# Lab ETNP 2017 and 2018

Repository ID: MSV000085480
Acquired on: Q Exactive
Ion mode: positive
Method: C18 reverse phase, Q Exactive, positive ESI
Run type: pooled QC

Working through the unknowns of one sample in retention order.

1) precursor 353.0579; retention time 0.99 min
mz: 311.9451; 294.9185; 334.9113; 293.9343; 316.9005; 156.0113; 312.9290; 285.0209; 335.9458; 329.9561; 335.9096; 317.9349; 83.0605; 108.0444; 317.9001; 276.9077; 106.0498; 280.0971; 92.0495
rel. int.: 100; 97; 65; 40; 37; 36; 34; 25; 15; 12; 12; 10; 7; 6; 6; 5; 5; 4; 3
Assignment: Reads as inorganic or metal-containing ion.

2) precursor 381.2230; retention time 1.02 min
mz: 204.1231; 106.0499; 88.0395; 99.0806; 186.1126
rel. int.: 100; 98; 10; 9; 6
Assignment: Candidate ion formulas, none certain: C16H33N2O8+ (85% of fragment height). Under C16H33N2O8+: main product ions: 204.1231 C9H18NO4+, 186.1126 C9H16NO3+, 106.0499 C3H8NO3+, 99.0806 C6H11O+, 88.0395 C3H6NO2+.

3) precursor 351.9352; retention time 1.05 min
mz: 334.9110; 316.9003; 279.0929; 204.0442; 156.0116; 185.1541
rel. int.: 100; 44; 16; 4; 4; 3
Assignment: Reads as inorganic or metal-containing ion.

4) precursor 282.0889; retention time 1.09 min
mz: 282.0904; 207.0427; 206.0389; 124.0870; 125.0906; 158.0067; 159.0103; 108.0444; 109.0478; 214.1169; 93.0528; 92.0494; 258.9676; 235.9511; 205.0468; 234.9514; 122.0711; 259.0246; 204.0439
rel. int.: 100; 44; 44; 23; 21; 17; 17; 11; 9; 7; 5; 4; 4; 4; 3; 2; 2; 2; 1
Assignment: Low-mass fragments fit 124.0870 C6H10N3+, 108.0444 C6H6NO+, 92.0494 C6H6N+.

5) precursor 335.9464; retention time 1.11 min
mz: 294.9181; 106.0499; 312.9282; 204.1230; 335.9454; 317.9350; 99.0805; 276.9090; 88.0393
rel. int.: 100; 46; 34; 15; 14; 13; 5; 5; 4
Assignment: Reads as inorganic or metal-containing ion.

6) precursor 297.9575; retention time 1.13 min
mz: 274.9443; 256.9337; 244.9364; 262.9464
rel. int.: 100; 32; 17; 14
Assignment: Reads as inorganic or metal-containing ion.

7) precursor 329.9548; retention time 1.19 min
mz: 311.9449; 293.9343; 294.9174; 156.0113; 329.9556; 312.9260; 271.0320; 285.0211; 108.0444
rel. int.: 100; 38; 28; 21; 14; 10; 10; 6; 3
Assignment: Reads as inorganic or metal-containing ion.

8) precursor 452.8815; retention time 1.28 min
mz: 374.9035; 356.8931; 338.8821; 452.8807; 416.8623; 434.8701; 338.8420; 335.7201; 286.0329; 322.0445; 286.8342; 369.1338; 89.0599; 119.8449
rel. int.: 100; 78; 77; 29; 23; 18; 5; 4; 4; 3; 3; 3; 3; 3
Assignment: Reads as inorganic or metal-containing ion.

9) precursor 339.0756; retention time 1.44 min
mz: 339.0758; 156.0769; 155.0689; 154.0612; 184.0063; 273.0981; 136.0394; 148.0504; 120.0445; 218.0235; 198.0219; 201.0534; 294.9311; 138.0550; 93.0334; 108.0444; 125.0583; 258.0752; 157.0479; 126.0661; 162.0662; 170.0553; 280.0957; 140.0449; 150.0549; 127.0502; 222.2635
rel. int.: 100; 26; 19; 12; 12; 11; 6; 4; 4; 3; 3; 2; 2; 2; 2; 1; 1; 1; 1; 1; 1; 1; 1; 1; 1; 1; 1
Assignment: [M+H]+ of C13H14N4O5S; a weak lead is COc1cc(NS(=O)(=O)c2ccc(NC=O)cc2)nc(OC)n1 or something close to it. Class: Benzene and substituted derivatives.
Peak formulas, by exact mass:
93.0334 C6H5O+
108.0444 C6H6NO+
120.0445 C7H6NO+
126.0661 C5H8N3O+
136.0394 C7H6NO2+
138.0550 C7H8NO2+
140.0449 C5H6N3O2+
148.0504 C7H6N3O+
154.0612 C6H8N3O2+
155.0689 C6H9N3O2+•
156.0769 C6H10N3O2+
162.0662 C8H8N3O+
170.0553 C6H8N3O3+
184.0063 C7H6NO3S+
198.0219 C8H8NO3S+
218.0235 C6H8N3O4S+
273.0981 C13H13N4O3+ (H2O2S lost)
339.0758 C13H15N4O5S+ precursor
Chance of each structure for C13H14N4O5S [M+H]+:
COc1cc(NS(=O)(=O)c2ccc(NC=O)cc2)nc(OC)n1 0.31
COc1cc(OC)nc(NS(=O)(=O)c2ccc(NC=O)cc2)n1 (in silico) 0.06
none of these 0.63

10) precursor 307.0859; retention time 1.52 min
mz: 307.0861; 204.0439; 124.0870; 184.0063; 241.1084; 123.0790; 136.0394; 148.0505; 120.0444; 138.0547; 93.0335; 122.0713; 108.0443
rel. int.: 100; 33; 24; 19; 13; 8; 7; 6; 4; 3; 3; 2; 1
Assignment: [M+H]+ of C13H14N4O3S; a weak lead is Cc1cc(C)nc(NS(=O)(=O)c2ccc(NC=O)cc2)n1 or something close to it. Class: Benzene and substituted derivatives.
Peak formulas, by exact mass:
93.0335 C6H5O+
108.0443 C6H6NO+
120.0444 C7H6NO+
122.0713 C6H8N3+
124.0870 C6H10N3+
136.0394 C7H6NO2+
138.0547 C7H8NO2+
148.0505 C7H6N3O+
184.0063 C7H6NO3S+
204.0439 C6H10N3O3S+
241.1084 C13H13N4O+ (H2O2S lost)
307.0861 C13H15N4O3S+ precursor
Chance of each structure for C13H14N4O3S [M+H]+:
Cc1cc(C)nc(NS(=O)(=O)c2ccc(NC=O)cc2)n1 0.43
none of these 0.57

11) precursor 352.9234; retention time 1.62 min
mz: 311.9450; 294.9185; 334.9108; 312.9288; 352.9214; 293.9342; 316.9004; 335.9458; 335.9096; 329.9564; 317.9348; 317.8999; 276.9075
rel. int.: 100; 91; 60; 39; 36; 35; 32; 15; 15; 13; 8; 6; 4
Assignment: Reads as inorganic or metal-containing ion.

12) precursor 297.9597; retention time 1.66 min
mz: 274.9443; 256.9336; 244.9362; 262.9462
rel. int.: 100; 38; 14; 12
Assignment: Reads as inorganic or metal-containing ion. A better scan would help confirm this.

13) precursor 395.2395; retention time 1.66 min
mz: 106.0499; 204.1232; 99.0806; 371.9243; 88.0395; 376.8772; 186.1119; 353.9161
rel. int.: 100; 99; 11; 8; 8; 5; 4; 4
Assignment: Candidate ion formulas, none certain: C17H35N2O8+ (61% of fragment height). Low-mass fragments fit 106.0499 C3H8NO3+, 99.0806 C6H11O+, 88.0395 C3H6NO2+.

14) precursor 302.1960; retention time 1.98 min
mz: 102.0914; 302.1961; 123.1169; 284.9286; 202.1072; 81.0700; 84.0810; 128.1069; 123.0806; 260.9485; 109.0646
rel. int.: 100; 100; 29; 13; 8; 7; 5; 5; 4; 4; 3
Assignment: [M+H]+ of C15H27NO5; a weak lead is CC1(C)CC(OC(=O)CCC(=O)O)CC(C)(C)N1CCO or something close to it.
Peak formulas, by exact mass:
81.0700 C6H9+
84.0810 C5H10N+
102.0914 C5H12NO+
123.1169 C9H15+
128.1069 C7H14NO+
202.1072 C9H16NO4+
302.1961 C15H28NO5+ precursor
Chance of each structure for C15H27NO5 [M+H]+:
CC1(C)CC(OC(=O)CCC(=O)O)CC(C)(C)N1CCO 0.37
CC1(C)CC(O)CC(C)(C)N1CCOC(=O)CCC(=O)O 0.05
CCON1C(C)(C)CC(OC(=O)CCC(=O)O)CC1(C)C 0.04
CC(O)N1C(C)(C)CC(OC(=O)CCC(=O)O)CC1(C)C 0.03
none of these 0.51

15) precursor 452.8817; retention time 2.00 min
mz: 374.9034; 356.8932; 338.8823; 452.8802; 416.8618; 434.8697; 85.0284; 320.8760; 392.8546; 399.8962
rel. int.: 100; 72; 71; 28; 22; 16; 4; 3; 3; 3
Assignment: Reads as inorganic or metal-containing ion.

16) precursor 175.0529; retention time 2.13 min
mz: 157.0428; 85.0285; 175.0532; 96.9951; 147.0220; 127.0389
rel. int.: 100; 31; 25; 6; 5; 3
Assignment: C6H11N2O2S+; most likely C6H10N2O2S as [M+H]+. No structure assigned.
Peak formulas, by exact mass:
85.0285 C4H5O2+ (C2H6N2S lost)
147.0220 C4H7N2O2S+ (C2H4 lost)
157.0428 C6H9N2OS+ (H2O lost)
175.0532 C6H11N2O2S+ precursor

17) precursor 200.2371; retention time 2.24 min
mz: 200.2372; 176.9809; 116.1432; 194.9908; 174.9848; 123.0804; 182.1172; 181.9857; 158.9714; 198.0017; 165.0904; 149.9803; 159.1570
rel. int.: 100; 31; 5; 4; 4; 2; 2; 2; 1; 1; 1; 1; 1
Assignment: Tentative composition C13H30N+.

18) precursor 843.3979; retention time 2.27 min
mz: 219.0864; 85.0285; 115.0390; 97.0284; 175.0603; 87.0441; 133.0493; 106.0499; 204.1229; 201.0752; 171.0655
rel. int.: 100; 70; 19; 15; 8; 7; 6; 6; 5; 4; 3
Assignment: Low-mass fragments fit 115.0390 C5H7O3+, 106.0499 C3H8NO3+, 97.0284 C5H5O2+, 87.0441 C4H7O2+, 85.0285 C4H5O2+.

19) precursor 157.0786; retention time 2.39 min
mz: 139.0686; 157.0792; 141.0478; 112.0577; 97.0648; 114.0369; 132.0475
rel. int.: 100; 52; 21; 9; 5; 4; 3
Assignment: Mass differences fit H2O to 139.0686.
